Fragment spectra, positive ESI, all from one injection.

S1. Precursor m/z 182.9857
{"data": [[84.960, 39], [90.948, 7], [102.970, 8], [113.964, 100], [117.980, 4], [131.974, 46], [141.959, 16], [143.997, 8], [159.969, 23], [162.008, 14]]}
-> Likely inorganic or metal-containing ion. Estimated probability 0.80. RT 245 s.

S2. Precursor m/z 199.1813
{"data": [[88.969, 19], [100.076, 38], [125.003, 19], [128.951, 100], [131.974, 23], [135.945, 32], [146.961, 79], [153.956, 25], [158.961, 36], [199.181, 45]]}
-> Tentative composition C11H23N2O+. This ion alone may not settle the call. Some main peaks are unassigned, so the spectrum may be mixed. RT 249 s.

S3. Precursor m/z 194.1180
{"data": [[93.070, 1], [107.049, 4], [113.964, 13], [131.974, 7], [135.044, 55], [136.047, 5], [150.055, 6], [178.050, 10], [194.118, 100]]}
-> Likely formula C11H15NO2 ([M+H]+, ion C11H16NO2+). Estimated probability 0.74. RT 254 s.
Peak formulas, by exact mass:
107.049: C7H7O+ loss of C4H9NO
135.044: C8H7O2+ loss of C3H9N
150.055: C8H8NO2+ loss of C3H8
194.118: precursor

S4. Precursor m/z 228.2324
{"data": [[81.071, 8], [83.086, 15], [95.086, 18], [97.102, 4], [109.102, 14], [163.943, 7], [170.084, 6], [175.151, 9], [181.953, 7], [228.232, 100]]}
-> Composition C14H30NO+; not identified further. A better scan would help confirm this. RT 250 s.

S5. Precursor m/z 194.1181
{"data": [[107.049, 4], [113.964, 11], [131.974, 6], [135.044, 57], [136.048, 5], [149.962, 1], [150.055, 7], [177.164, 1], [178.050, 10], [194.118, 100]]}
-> Likely formula C11H15NO2 ([M+H]+, ion C11H16NO2+). Estimated probability 0.74. RT 236 s.
Peak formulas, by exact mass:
107.049: C7H7O+ loss of C4H9NO
135.044: C8H7O2+ loss of C3H9N
150.055: C8H8NO2+ loss of C3H8
194.118: precursor

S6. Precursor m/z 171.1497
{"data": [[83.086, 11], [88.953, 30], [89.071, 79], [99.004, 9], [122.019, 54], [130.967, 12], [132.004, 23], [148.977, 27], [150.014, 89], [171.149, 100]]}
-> Tentative composition C9H19N2O+. May be an in-source fragment. Some main peaks are unassigned, so the spectrum may be mixed. RT 243 s.

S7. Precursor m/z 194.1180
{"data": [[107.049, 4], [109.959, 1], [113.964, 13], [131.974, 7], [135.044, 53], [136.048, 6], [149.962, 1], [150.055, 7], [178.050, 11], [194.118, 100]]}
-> Likely formula C11H15NO2 ([M+H]+, ion C11H16NO2+). Estimated probability 0.74. RT 242 s.
Peak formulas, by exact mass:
107.049: C7H7O+ loss of C4H9NO
135.044: C8H7O2+ loss of C3H9N
150.055: C8H8NO2+ loss of C3H8
194.118: precursor

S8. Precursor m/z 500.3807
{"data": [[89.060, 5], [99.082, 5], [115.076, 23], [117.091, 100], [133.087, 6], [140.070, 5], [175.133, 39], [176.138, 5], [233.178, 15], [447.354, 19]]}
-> Likely PPG (8), CC(O)COC(C)COC(C)COC(C)COC(C)COC(C)COC(C)COC(C)CO (C24H50O9, [M+NH4]+). Class: Organooxygen compounds. Estimated probability 0.74. RT 235 s.
Peak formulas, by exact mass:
89.060: C4H9O2+ (*COC(C)CO)
99.082: C6H11O+
115.076: C6H11O2+
117.091: C6H13O2+
175.133: C9H19O3+
233.178: C15H23NO+•
Chance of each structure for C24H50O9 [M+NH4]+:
PPG (8), CC(O)COC(C)COC(C)COC(C)COC(C)COC(C)COC(C)COC(C)CO: 0.74
OCCCOCCCOCCCOCCCOCCCOCCCOCCCOCCCO: 0.05
CC(O)COC(C)COC(C)COC(C)COCC(C)OCC(C)OCC(C)OCC(C)O: 0.04
none of these: 0.17

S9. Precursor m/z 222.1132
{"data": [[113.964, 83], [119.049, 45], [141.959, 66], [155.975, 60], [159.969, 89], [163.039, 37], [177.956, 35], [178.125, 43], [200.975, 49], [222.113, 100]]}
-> Tentative composition C12H16NO3+. A better scan would help confirm this. Some main peaks are unassigned, so the spectrum may be mixed. RT 246 s.

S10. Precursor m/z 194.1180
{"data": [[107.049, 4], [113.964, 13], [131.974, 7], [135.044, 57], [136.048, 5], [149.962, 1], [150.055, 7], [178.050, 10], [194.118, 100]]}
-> Likely formula C11H15NO2 ([M+H]+, ion C11H16NO2+). Estimated probability 0.74. RT 248 s.
Peak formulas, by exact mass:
107.049: C7H7O+ loss of C4H9NO
135.044: C8H7O2+ loss of C3H9N
150.055: C8H8NO2+ loss of C3H8
194.118: precursor

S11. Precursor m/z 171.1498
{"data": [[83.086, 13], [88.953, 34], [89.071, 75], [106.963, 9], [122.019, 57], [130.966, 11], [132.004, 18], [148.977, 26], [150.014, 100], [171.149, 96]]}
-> Tentative composition C9H19N2O+. The call may need more than this one scan. Some main peaks are unassigned, so the spectrum may be mixed. RT 254 s.

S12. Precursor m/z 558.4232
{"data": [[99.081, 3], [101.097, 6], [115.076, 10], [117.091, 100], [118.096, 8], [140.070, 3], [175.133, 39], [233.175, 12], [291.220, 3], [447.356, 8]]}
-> [M+NH4]+ of C27H56O10; best candidate, uncertain: PPG (9), CC(O)COC(C)COC(C)COC(C)COC(C)COC(C)COC(C)COC(C)COC(C)CO. Class: Organooxygen compounds. Estimated probability 0.66. RT 245 s.
Peak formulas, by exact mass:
101.097: C6H13O+
115.076: C6H11O2+
117.091: C6H13O2+
175.133: C9H19O3+
233.175: C12H25O4+
Chance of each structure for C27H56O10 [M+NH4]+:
PPG (9), CC(O)COC(C)COC(C)COC(C)COC(C)COC(C)COC(C)COC(C)COC(C)CO: 0.66
none of these: 0.34

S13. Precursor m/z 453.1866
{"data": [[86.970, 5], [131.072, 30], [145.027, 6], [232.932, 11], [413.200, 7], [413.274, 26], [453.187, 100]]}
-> Tentative composition C24H30NaO7+. This ion alone may not settle the call. RT 226 s.

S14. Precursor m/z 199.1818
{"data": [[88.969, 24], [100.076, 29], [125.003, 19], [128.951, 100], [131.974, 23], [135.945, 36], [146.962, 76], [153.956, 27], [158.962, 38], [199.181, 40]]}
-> Tentative composition C11H23N2O+. The call may need more than this one scan. Some main peaks are unassigned, so the spectrum may be mixed. RT 229 s.

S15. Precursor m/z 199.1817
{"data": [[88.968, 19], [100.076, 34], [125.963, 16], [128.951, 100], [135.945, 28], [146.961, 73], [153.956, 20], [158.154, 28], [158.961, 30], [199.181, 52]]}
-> Tentative composition C11H23N2O+. This ion alone may not settle the call. Some main peaks are unassigned, so the spectrum may be mixed. RT 242 s.

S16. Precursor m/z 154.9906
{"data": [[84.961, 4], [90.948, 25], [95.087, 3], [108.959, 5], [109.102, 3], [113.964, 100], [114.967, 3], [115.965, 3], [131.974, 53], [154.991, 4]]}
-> Likely inorganic or metal-containing ion. Estimated probability 0.80. RT 237 s.

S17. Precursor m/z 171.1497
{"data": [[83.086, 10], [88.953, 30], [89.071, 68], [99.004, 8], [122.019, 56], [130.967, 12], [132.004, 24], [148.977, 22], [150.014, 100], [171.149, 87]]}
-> Tentative composition C9H19N2O+. The call may need more than this one scan. Some main peaks are unassigned, so the spectrum may be mixed. RT 237 s.

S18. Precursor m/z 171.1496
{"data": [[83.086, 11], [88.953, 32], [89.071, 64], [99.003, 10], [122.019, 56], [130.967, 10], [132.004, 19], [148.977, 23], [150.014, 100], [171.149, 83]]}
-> Tentative composition C9H19N2O+. The call may need more than this one scan. Some main peaks are unassigned, so the spectrum may be mixed. RT 232 s.

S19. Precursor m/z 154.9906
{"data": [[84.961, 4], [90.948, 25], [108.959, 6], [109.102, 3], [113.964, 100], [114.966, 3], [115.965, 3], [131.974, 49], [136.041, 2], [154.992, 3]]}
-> Likely inorganic or metal-containing ion. Estimated probability 0.80. RT 245 s.

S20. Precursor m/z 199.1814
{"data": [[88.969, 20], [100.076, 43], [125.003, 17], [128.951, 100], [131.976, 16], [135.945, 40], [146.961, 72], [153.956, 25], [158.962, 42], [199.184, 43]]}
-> Tentative composition C11H23N2O+. This ion alone may not settle the call. Some main peaks are unassigned, so the spectrum may be mixed. RT 234 s.

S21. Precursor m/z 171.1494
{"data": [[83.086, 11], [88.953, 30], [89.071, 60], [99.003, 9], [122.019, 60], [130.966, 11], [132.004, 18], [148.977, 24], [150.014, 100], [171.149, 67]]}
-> Tentative composition C9H19N2O+. The call may need more than this one scan. Some main peaks are unassigned, so the spectrum may be mixed. RT 226 s.

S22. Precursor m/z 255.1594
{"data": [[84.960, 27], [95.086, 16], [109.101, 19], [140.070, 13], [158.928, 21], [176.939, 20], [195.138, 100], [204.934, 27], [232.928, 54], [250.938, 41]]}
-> Tentative composition C14H23O4+. A better scan would help confirm this. Some main peaks are unassigned, so the spectrum may be mixed. RT 255 s.

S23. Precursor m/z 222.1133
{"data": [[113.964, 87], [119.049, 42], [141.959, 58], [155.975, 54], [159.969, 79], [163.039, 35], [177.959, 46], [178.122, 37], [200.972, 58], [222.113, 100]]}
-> Tentative composition C12H16NO3+. A better scan would help confirm this. Some main peaks are unassigned, so the spectrum may be mixed. RT 254 s.

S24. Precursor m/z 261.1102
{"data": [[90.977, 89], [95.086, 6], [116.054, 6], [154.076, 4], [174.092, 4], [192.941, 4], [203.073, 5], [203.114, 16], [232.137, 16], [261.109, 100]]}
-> Tentative composition C13H18NaO4+. A better scan would help confirm this. RT 228 s.

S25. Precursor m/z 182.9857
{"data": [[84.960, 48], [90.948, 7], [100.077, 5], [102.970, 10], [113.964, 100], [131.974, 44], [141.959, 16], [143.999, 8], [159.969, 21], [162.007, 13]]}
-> Likely inorganic or metal-containing ion. Estimated probability 0.80. RT 236 s.

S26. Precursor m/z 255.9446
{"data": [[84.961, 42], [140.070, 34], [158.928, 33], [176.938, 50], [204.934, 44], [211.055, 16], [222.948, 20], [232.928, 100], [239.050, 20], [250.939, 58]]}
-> Likely inorganic or metal-containing ion. Estimated probability 0.80. RT 224 s.

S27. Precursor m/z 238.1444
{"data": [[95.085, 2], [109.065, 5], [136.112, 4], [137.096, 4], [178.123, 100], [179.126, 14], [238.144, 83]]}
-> Likely formula C13H19NO3 ([M+H]+, ion C13H20NO3+). Estimated probability 0.77. RT 247 s.
Peak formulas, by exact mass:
109.065: C7H9O+
136.112: C9H14N+
137.096: C9H13O+
178.123: C11H16NO+ loss of C2H4O2
238.144: precursor

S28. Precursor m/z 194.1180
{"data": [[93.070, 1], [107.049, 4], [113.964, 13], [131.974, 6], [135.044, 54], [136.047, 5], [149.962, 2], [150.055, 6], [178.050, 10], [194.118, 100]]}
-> Likely formula C11H15NO2 ([M+H]+, ion C11H16NO2+). Estimated probability 0.73. RT 225 s.
Peak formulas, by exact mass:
107.049: C7H7O+ loss of C4H9NO
135.044: C8H7O2+ loss of C3H9N
150.055: C8H8NO2+ loss of C3H8
194.118: precursor

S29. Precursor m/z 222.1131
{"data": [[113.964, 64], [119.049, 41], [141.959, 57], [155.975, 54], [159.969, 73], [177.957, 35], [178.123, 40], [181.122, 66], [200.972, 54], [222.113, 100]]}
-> Tentative composition C12H16NO3+. A better scan would help confirm this. Some main peaks are unassigned, so the spectrum may be mixed. RT 231 s.

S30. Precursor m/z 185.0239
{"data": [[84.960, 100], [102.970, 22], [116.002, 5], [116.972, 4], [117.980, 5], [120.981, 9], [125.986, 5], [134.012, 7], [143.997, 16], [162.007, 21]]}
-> Reads as calcium adduct ion (CaC5H9N2O3+). Estimated probability 0.93. RT 241 s.

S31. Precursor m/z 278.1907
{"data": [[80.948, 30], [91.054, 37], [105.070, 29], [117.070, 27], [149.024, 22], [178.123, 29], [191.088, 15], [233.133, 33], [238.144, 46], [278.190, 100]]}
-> Composition C20H24N+; not identified further. RT 243 s.

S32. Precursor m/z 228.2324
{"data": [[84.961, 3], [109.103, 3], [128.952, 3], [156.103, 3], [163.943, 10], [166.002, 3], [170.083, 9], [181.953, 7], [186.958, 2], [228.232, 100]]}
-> Likely inorganic or metal-containing ion. Estimated probability 0.80. RT 229 s.

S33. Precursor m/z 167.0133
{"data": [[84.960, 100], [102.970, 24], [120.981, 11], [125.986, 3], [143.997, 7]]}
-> Likely inorganic or metal-containing ion. Estimated probability 0.80. RT 244 s.

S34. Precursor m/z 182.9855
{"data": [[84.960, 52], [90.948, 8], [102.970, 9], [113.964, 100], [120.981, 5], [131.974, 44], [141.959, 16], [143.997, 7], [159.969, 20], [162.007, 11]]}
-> Likely inorganic or metal-containing ion. Estimated probability 0.80. RT 225 s.

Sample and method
Sample origin: Zea mays with Bacillus subtilis
Acquired on: Q-Exactive
Preparation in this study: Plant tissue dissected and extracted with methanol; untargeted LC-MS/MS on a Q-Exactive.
Treatment: Bacillus subtilis inoculation
Material: corn plant tissue
Extract: methanol
Project: Corn-Bacillus Interaction V
MassIVE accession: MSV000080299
